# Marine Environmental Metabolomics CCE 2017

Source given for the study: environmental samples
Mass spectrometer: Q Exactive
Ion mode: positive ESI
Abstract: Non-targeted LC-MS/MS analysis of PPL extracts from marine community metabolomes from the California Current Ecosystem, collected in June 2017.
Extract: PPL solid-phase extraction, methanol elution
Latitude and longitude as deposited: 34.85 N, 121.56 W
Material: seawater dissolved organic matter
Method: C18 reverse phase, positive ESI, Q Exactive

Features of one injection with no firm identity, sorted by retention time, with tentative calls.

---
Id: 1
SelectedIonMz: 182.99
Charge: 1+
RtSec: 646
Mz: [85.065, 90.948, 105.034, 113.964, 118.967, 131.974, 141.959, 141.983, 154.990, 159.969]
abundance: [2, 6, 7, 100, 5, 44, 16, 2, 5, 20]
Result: Reads as inorganic or metal-containing ion. Confidence 0.80.

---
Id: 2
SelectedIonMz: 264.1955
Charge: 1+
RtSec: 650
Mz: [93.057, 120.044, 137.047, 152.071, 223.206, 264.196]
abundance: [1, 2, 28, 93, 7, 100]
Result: Fragments with one fitting formula: 152.071 C8H10NO2+.

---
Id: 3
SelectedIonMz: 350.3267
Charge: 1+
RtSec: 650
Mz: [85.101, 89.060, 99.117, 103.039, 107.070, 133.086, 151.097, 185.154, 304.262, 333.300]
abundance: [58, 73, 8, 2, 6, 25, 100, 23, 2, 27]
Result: Fragments with one fitting formula: 151.097 C6H15O4+, 133.086 C6H13O3+, 107.070 C4H11O3+, 99.117 C7H15+, 89.060 C4H9O2+, 85.101 C6H13+. Possible markers: 133.086 (polyethylene glycol unit), 89.060 (polyethylene glycol unit).

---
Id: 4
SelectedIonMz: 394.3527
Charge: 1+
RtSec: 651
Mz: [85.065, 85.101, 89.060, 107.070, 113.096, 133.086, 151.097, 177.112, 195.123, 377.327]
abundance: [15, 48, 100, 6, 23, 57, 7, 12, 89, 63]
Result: Fragments with one fitting formula: 151.097 C6H15O4+, 133.086 C6H13O3+, 113.096 C7H13O+, 107.070 C4H11O3+, 89.060 C4H9O2+, 85.101 C6H13+, 85.065 C5H9O+. Possible markers: 133.086 (polyethylene glycol unit), 89.060 (polyethylene glycol unit).

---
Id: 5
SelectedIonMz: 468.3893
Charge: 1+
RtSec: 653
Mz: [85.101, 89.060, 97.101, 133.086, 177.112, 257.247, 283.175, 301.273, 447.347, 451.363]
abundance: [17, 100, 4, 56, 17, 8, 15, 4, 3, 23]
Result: Fragments with one fitting formula: 133.086 C6H13O3+, 89.060 C4H9O2+, 85.101 C6H13+. Possible markers: 133.086 (polyethylene glycol unit), 89.060 (polyethylene glycol unit).

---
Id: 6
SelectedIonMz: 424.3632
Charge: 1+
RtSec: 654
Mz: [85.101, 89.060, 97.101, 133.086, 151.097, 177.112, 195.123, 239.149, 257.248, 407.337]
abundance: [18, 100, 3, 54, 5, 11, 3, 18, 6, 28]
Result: Fragments with one fitting formula: 133.086 C6H13O3+, 89.060 C4H9O2+, 85.101 C6H13+. Possible markers: 133.086 (polyethylene glycol unit), 89.060 (polyethylene glycol unit).

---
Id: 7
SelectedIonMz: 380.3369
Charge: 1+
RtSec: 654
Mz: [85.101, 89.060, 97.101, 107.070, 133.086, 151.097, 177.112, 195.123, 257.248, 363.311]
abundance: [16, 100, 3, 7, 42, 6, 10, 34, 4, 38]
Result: Fragments with one fitting formula: 151.097 C6H15O4+, 133.086 C6H13O3+, 107.070 C4H11O3+, 89.060 C4H9O2+, 85.101 C6H13+. Possible markers: 133.086 (polyethylene glycol unit), 89.060 (polyethylene glycol unit).

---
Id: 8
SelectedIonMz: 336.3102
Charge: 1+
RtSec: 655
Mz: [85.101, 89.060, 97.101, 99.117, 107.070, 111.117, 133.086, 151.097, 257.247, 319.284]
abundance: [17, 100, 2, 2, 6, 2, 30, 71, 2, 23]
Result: Fragments with one fitting formula: 151.097 C6H15O4+, 133.086 C6H13O3+, 107.070 C4H11O3+, 89.060 C4H9O2+, 85.101 C6H13+. Possible markers: 133.086 (polyethylene glycol unit), 89.060 (polyethylene glycol unit).

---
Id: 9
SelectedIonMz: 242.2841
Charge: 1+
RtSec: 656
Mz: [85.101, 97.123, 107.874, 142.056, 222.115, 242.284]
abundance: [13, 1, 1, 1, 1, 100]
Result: Fragments with one fitting formula: 85.101 C6H13+.

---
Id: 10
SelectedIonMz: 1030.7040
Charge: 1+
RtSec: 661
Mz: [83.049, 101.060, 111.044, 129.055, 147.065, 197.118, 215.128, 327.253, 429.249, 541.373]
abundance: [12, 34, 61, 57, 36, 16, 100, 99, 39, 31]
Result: Fragments with one fitting formula: 147.065 C6H11O4+, 129.055 C6H9O3+, 111.044 C6H7O2+, 101.060 C5H9O2+, 83.049 C5H7O+.

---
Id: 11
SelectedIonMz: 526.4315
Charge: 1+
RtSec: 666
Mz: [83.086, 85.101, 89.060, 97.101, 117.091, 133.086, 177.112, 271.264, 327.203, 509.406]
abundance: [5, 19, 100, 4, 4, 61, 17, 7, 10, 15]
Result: Fragments with one fitting formula: 133.086 C6H13O3+, 89.060 C4H9O2+, 85.101 C6H13+. Possible markers: 133.086 (polyethylene glycol unit), 89.060 (polyethylene glycol unit).

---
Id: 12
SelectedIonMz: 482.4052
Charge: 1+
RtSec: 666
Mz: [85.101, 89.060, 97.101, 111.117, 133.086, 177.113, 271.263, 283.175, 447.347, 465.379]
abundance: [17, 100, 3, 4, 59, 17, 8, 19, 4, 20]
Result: Fragments with one fitting formula: 133.086 C6H13O3+, 89.060 C4H9O2+, 85.101 C6H13+. Possible markers: 133.086 (polyethylene glycol unit), 89.060 (polyethylene glycol unit).

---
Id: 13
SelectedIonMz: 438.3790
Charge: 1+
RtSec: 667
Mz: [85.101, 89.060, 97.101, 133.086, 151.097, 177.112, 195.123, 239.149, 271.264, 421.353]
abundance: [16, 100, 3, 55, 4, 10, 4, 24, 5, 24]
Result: Fragments with one fitting formula: 133.086 C6H13O3+, 89.060 C4H9O2+, 85.101 C6H13+. Possible markers: 133.086 (polyethylene glycol unit), 89.060 (polyethylene glycol unit).

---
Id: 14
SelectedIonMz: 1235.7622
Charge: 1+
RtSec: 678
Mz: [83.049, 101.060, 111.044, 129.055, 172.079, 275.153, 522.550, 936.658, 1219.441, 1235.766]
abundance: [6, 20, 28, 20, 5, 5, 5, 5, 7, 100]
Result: Fragments with one fitting formula: 129.055 C6H9O3+, 111.044 C6H7O2+, 101.060 C5H9O2+, 83.049 C5H7O+.

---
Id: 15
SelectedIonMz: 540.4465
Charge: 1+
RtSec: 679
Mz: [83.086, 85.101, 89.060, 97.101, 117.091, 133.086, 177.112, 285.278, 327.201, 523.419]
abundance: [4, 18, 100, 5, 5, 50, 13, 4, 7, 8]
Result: Fragments with one fitting formula: 133.086 C6H13O3+, 97.101 C7H13+, 89.060 C4H9O2+, 85.101 C6H13+. Possible markers: 133.086 (polyethylene glycol unit), 89.060 (polyethylene glycol unit).

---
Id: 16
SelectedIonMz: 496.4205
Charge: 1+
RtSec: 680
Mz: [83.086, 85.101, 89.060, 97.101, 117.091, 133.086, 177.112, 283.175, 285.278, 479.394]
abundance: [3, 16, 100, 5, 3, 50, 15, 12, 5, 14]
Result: Fragments with one fitting formula: 133.086 C6H13O3+, 97.101 C7H13+, 89.060 C4H9O2+, 85.101 C6H13+. Possible markers: 133.086 (polyethylene glycol unit), 89.060 (polyethylene glycol unit).

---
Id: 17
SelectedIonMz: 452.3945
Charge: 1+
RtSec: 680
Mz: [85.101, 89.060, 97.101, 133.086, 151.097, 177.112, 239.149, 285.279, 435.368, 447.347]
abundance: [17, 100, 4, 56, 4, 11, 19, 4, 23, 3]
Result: Fragments with one fitting formula: 133.086 C6H13O3+, 89.060 C4H9O2+, 85.101 C6H13+. Possible markers: 133.086 (polyethylene glycol unit), 89.060 (polyethylene glycol unit).

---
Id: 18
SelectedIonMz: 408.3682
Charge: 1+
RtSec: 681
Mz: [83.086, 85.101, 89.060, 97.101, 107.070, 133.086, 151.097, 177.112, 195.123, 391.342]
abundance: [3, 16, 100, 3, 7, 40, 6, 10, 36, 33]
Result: Fragments with one fitting formula: 133.086 C6H13O3+, 107.070 C4H11O3+, 89.060 C4H9O2+, 85.101 C6H13+. Possible markers: 133.086 (polyethylene glycol unit), 89.060 (polyethylene glycol unit).

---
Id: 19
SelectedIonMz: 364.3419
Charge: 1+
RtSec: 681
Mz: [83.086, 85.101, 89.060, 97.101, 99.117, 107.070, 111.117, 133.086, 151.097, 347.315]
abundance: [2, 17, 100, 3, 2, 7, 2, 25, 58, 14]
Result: Fragments with one fitting formula: 151.097 C6H15O4+, 133.086 C6H13O3+, 107.070 C4H11O3+, 89.060 C4H9O2+, 85.101 C6H13+. Possible markers: 133.086 (polyethylene glycol unit), 89.060 (polyethylene glycol unit).

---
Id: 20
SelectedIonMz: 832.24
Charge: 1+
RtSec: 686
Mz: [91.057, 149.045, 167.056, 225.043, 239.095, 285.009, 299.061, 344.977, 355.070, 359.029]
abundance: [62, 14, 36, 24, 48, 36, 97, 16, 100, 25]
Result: Reads as siloxane background ion. Confidence 0.95.

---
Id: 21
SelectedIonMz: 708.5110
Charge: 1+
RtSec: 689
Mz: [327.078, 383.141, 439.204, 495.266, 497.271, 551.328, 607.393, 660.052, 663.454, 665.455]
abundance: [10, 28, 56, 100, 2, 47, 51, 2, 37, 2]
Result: Unknown.

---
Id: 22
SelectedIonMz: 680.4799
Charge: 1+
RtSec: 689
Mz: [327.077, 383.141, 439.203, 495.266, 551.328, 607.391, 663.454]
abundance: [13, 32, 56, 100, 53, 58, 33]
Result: Not annotated.

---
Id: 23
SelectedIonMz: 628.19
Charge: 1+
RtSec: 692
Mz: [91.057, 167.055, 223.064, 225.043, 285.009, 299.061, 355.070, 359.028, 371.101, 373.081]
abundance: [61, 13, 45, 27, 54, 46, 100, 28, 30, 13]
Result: Reads as siloxane background ion. Confidence 0.95.

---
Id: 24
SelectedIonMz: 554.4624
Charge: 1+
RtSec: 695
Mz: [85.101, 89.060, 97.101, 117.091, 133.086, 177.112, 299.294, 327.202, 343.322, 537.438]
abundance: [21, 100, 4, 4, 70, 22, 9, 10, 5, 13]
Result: Fragments with one fitting formula: 133.086 C6H13O3+, 89.060 C4H9O2+, 85.101 C6H13+. Possible markers: 133.086 (polyethylene glycol unit), 89.060 (polyethylene glycol unit).

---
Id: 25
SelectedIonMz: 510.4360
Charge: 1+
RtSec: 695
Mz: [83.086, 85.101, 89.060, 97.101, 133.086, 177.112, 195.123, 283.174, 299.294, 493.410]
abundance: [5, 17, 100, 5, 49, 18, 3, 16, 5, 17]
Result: Fragments with one fitting formula: 133.086 C6H13O3+, 97.101 C7H13+, 89.060 C4H9O2+, 85.101 C6H13+. Possible markers: 133.086 (polyethylene glycol unit), 89.060 (polyethylene glycol unit).

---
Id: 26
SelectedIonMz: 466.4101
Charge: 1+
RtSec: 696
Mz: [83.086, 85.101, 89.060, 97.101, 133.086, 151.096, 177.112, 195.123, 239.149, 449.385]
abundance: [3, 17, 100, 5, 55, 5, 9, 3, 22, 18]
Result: Fragments with one fitting formula: 133.086 C6H13O3+, 89.060 C4H9O2+, 85.101 C6H13+. Possible markers: 133.086 (polyethylene glycol unit), 89.060 (polyethylene glycol unit).

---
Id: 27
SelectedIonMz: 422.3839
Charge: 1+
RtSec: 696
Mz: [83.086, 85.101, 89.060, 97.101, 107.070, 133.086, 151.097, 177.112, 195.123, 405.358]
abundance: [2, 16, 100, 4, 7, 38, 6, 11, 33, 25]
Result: Fragments with one fitting formula: 151.097 C6H15O4+, 133.086 C6H13O3+, 107.070 C4H11O3+, 89.060 C4H9O2+, 85.101 C6H13+. Possible markers: 133.086 (polyethylene glycol unit), 89.060 (polyethylene glycol unit).

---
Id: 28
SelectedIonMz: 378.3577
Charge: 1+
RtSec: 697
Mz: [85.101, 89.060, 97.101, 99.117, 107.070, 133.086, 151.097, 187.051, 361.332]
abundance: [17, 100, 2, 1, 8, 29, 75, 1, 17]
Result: Fragments with one fitting formula: 151.097 C6H15O4+, 133.086 C6H13O3+, 107.070 C4H11O3+, 89.060 C4H9O2+, 85.101 C6H13+. Possible markers: 133.086 (polyethylene glycol unit), 89.060 (polyethylene glycol unit).

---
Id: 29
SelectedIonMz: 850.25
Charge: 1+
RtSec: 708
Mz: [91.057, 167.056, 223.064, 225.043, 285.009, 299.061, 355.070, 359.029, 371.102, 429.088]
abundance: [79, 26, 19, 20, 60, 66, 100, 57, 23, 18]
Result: Reads as siloxane background ion. Confidence 0.95.

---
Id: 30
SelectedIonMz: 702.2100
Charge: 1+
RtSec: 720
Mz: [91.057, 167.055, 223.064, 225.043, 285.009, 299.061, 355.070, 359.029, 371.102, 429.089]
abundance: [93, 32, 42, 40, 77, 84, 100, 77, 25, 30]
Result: Reads as siloxane background ion. Confidence 0.95.
